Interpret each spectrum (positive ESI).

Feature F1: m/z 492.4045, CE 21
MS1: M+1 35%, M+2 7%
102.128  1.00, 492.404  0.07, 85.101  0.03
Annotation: Tentative composition C30H54NO4+. This scan alone may not settle the call. Retention time: 1643 s.

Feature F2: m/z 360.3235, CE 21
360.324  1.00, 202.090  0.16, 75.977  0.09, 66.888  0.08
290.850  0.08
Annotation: Ion formula C22H43NNaO+; adduct and structure open. This ion alone may not settle the call. Retention time: 1641 s.

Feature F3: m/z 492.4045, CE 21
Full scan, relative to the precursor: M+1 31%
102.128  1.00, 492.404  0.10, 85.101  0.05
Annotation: Tentative composition C30H54NO4+. Retention time: 1635 s.
Assigned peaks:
  m/z 85.101 C6H13+
  m/z 492.404 precursor

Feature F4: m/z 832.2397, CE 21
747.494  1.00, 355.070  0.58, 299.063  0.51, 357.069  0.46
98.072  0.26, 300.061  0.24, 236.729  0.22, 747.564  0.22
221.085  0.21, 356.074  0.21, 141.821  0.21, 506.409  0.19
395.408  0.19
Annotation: Reads as siloxane background ion. This scan alone may not settle the call. Retention time: 1641 s.

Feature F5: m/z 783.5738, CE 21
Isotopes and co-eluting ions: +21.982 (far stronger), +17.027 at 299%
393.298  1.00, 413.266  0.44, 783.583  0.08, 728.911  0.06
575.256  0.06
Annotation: Ion C46H80NaO8+, likely [M+Na]+ of C46H80O8; structure open. This scan alone may not settle the call. Retention time: 1644 s.
Assigned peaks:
  m/z 393.298 C22H42NaO4+
  m/z 413.266 C24H38NaO4+
  m/z 783.583 precursor

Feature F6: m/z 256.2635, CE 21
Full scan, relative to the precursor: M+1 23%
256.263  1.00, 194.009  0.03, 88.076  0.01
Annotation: Ion formula C16H34NO+; adduct and structure open. This scan alone may not settle the call. Retention time: 1642 s.

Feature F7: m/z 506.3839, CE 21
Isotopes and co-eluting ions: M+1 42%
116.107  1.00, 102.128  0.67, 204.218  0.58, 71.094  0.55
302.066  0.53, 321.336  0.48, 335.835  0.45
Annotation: Tentative composition C30H52NO5+. Retention time: 1637 s.

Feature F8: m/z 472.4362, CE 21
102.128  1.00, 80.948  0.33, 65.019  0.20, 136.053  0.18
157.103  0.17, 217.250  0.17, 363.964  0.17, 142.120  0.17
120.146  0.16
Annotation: Tentative composition C28H58NO4+. This scan alone may not settle the call. Much of the strong signal is not assigned to this ion. Retention time: 1641 s.

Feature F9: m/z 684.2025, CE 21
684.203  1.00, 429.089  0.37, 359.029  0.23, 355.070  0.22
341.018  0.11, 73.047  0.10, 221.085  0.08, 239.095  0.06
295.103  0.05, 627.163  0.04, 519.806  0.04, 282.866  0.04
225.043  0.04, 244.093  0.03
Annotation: Reads as siloxane background ion. Retention time: 1650 s.

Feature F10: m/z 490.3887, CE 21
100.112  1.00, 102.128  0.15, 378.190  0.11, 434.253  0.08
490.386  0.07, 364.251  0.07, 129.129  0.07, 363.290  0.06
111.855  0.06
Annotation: Tentative composition C30H52NO4+. Class: Steroids and steroid derivatives. Retention time: 1641 s.
Assigned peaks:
  m/z 100.112 C6H14N+
  m/z 102.128 C6H16N+
  m/z 363.290 C23H39O3+
  m/z 490.386 precursor
Candidates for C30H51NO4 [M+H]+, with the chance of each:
  CCCCCCNC(=O)CCC(C)C1CCC2C3C(O)CC4CC(O)CCC4(C)C3CC(=O)C12C (in silico) (13%)
  CC(CCC(=O)NC1CCCCC1)C1CCC2C3C(O)CC4CC(O)CCC4(C)C3CC(O)C12C (10%)
  something else (77%)

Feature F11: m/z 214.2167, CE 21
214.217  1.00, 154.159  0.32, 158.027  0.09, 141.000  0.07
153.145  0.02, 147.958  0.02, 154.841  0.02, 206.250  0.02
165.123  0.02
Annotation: Tentative composition C13H28NO+. The call may need more than this one scan. Retention time: 1649 s.
Assigned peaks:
  m/z 154.159 C10H20N+
  m/z 214.217 precursor

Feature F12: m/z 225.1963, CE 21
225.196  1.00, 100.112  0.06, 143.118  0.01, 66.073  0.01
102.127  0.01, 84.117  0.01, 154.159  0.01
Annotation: [M+H]+ of C13H24N2O; probably Dicyclohexylurea, O=C(NC1CCCCC1)NC1CCCCC1 or a near isomer. Retention time: 1648 s.
Assigned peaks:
  m/z 100.112 C6H14N+
  m/z 102.127 C6H16N+
  m/z 143.118 C7H15N2O+
  m/z 154.159 C10H20N+
  m/z 225.196 precursor
Candidates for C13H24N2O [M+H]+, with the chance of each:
  Dicyclohexylurea, O=C(NC1CCCCC1)NC1CCCCC1 (16%)
  something else (84%)

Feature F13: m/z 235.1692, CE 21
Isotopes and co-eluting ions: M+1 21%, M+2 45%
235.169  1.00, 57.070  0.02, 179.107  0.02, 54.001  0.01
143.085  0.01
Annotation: Ion C15H23O2+, likely [M+H]+ of C15H22O2; structure open. Retention time: 1639 s.
Assigned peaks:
  m/z 57.070 C4H9+
  m/z 179.107 C11H15O2+
  m/z 235.169 precursor
Candidates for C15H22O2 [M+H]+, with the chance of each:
  3,5-Ditert-butyl-4-hydroxybenzaldehyde, CC(C)(C)c1cc(C=O)cc(C(C)(C)C)c1O (36%)
  3,5-Di-tert-butylsalicylaldehyde, CC(C)(C)c1cc(C=O)c(O)c(C(C)(C)C)c1 (6%)
  butyl 2-tert-butylbenzoate, CCCCOC(=O)c1ccccc1C(C)(C)C (5%)
  something else (53%)

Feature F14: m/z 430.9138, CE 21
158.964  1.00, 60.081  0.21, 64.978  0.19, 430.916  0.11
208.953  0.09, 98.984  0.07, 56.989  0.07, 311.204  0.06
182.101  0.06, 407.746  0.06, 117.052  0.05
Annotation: Reads as inorganic or metal-containing ion. This scan alone may not settle the call. The spectrum may be mixed. Retention time: 1635 s.

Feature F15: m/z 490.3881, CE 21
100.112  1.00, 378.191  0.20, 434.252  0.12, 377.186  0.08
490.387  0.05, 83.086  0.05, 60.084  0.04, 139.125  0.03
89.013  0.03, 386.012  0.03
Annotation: Tentative composition C30H52NO4+. This scan alone may not settle the call. Retention time: 1649 s.
Assigned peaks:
  m/z 83.086 C6H11+
  m/z 100.112 C6H14N+
  m/z 490.387 precursor

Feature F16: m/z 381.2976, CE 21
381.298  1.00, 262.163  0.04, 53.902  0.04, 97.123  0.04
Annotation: Tentative composition C21H42NaO4+. This ion alone may not settle the call. Retention time: 1640 s.

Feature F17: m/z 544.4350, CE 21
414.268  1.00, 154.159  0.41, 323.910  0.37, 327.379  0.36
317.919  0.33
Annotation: Tentative composition C34H58NO4+. This scan alone may not settle the call. Retention time: 1649 s.

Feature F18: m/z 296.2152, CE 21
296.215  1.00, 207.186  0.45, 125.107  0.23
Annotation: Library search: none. Tentative formulas, best first: C16H30N3S+ 0.62. If C16H30N3S+: main product ions: 207.186 C13H23N2+, 125.107 C7H13N2+. Retention time: 1648 s.

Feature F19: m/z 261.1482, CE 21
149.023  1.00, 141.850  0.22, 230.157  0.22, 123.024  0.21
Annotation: Tentative composition C16H21O3+. Retention time: 1646 s.
Assigned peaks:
  m/z 149.023 C8H5O3+
Candidates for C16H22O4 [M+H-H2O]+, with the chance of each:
  Dibutyl phthalate, CCCCOC(=O)c1ccccc1C(=O)OCCCC (30%)
  something else (70%)

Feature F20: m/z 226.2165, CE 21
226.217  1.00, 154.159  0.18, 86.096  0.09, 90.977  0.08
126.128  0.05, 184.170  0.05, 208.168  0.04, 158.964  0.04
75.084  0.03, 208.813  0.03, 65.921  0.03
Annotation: Tentative composition C14H28NO+. Retention time: 1636 s.
Assigned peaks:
  m/z 86.096 C5H12N+
  m/z 126.128 C8H16N+
  m/z 154.159 C10H20N+
  m/z 184.170 C11H22NO+
  m/z 226.217 precursor

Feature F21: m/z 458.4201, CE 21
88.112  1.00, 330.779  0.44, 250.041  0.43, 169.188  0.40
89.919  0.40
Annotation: Tentative composition C27H56NO4+. This scan alone may not settle the call. Retention time: 1643 s.

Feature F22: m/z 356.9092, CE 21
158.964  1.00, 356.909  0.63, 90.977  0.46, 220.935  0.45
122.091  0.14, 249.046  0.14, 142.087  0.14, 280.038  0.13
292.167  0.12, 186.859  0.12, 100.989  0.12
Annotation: Reads as inorganic or metal-containing ion. This scan alone may not settle the call. Retention time: 1640 s.

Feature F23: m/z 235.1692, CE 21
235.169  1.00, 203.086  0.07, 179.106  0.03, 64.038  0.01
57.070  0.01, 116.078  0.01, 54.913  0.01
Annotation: Tentative composition C15H23O2+. Retention time: 1647 s.

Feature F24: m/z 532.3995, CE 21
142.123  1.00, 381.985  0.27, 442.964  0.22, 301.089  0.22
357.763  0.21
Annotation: Tentative composition C32H54NO5+. Retention time: 1636 s.
Assigned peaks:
  m/z 142.123 C8H16NO+

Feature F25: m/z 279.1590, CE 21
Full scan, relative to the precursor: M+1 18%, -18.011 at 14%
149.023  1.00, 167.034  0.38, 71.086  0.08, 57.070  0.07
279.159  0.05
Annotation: [M+H]+ of C16H22O4; best candidate, uncertain: MEHP, CCCCC(CC)COC(=O)c1ccccc1C(=O)O. Retention time: 1636 s.
Assigned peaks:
  m/z 57.070 C4H9+
  m/z 71.086 C5H11+
  m/z 149.023 C8H5O3+
  m/z 167.034 C8H7O4+
  m/z 279.159 precursor
Candidates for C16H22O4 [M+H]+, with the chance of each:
  MEHP, CCCCC(CC)COC(=O)c1ccccc1C(=O)O (67%)
  Octyl hydrogen phthalate, CCCCCCCCOC(=O)c1ccccc1C(=O)O (4%)
  something else (29%)

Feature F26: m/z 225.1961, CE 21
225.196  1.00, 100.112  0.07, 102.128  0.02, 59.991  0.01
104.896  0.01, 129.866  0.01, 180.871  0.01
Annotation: [M+H]+ of C13H24N2O; best candidate, uncertain: Dicyclohexylurea, O=C(NC1CCCCC1)NC1CCCCC1. Retention time: 1639 s.
Assigned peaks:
  m/z 100.112 C6H14N+
  m/z 102.128 C6H16N+
  m/z 225.196 precursor
Candidates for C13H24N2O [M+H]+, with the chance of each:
  Dicyclohexylurea, O=C(NC1CCCCC1)NC1CCCCC1 (52%)
  something else (48%)

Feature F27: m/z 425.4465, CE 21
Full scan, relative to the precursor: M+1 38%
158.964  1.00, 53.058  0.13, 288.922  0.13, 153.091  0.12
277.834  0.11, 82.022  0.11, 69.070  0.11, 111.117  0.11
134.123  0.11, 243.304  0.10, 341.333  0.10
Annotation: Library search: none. No formula scored well. Retention time: 1638 s.

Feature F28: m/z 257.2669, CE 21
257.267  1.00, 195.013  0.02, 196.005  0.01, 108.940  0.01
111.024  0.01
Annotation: Tentative composition C16H34NO+. The selected precursor is its M+1 isotope peak. Retention time: 1642 s.

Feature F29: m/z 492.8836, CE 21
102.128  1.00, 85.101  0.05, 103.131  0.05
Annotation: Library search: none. No formula scored well. The spectrum may be mixed. Retention time: 1636 s.

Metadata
Species: Homo sapiens; human cytomegalovirus
MS platform: Thermo Orbitrap Exploris 240
Study design: Human foreskin fibroblasts infected with HCMV were treated with the viral DNA synthesis inhibitor phosphonoacetic acid or water vehicle. The study tests whether late viral gene expression is required for the increase in phosphatidylcholine lipids seen in infection.
Time: 72 hours post infection
Material: cultured primary fibroblast cells
Method: positive mode, reversed phase C18
Treatment: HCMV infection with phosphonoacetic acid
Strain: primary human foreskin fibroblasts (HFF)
Dose: 100 ug/mL
Data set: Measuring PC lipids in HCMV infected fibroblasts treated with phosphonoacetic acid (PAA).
